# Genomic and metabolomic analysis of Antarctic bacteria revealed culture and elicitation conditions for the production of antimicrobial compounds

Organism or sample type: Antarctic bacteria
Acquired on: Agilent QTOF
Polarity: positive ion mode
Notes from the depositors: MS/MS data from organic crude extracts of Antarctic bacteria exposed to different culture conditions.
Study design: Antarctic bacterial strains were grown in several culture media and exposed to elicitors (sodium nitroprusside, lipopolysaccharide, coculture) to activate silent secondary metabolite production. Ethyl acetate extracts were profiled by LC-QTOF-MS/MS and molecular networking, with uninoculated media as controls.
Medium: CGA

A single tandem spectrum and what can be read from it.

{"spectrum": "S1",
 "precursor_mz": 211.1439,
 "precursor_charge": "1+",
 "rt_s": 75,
 "peaks": [[53.0378, 95, "C4H5+"], [55.0178, 166, "C3H3O+"], [55.0542, 892, "C4H7+"], [57.0546, 115], [66.0411, 92], [68.0468, 360], [68.9987, 158], [70.0639, 999, "C4H8N+"], [71.0690, 114], [77.0371, 552, "C6H5+"], [81.0557, 168], [84.0783, 351], [90.0394, 213], [91.0558, 145], [128.0664, 128], [152.0611, 76]]}
ID: C11H19N2O2+; most likely C11H18N2O2 as [M+H]+. No structure assigned. A better scan would help confirm this.
Candidates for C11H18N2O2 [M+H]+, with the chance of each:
Cyclo(proline-leucine), CC(C)CC1NC(=O)C2CCCN2C1=O (0.31)
none of these (0.69)
